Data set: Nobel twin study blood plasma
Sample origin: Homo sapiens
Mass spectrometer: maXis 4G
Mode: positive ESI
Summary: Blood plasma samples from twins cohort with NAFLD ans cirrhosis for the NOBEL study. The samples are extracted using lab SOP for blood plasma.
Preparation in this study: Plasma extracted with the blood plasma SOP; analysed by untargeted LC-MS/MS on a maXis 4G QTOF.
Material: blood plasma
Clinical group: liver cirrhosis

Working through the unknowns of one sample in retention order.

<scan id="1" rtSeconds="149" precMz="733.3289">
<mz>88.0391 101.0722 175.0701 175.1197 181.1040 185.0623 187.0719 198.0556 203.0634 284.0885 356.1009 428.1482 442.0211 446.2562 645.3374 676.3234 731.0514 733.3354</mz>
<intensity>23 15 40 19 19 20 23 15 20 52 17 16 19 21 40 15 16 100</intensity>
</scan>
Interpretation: Fragments with one fitting formula: 88.0391 C3H6NO2+.

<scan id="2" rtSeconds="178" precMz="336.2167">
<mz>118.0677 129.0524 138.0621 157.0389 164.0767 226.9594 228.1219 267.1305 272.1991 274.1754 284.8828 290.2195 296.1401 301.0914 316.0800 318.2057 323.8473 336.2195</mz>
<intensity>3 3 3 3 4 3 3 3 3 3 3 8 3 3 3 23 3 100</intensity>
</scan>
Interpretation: Precursor loses H2O to 318.2057.

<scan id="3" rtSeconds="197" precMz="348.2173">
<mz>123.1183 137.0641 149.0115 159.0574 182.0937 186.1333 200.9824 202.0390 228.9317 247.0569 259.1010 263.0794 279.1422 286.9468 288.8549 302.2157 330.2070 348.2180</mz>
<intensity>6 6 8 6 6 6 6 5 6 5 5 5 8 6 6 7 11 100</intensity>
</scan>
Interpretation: Composition C20H30NO4+; not identified further.

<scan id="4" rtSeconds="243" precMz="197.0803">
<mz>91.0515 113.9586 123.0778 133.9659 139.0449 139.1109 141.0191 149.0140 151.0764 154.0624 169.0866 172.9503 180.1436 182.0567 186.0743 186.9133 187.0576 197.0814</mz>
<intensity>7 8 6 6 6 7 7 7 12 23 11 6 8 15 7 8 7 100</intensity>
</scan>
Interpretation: Best ion formula, uncertain: C10H13O4+.

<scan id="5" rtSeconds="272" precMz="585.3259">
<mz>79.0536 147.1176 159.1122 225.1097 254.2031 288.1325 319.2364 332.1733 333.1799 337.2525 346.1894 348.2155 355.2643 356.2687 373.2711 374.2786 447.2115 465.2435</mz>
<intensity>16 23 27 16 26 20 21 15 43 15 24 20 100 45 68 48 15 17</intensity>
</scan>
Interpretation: Composition C30H49O11+; not identified further. Much of the strong signal is not assigned to this ion.

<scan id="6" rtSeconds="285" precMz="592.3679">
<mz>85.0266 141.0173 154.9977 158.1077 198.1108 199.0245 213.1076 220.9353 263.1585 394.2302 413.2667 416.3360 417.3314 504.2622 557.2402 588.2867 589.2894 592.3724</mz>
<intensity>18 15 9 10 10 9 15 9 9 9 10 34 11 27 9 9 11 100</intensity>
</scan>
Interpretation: Precursor loses C6H8O6 to 416.3360.

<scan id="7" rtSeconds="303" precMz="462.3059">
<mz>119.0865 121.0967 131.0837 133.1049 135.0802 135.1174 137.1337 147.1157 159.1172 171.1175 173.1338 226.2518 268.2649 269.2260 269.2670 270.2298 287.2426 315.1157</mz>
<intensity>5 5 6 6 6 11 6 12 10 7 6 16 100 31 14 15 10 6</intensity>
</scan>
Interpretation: Fragments with one fitting formula: 159.1172 C12H15+, 135.1174 C10H15+, 135.0802 C9H11O+, 121.0967 C4H13N2O2+.

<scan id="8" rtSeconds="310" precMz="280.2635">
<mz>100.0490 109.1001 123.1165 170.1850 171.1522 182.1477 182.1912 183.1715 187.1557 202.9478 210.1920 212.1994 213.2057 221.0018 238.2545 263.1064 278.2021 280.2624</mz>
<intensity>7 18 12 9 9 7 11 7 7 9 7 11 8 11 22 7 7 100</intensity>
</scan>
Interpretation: Best ion formula, uncertain: C18H34NO+.
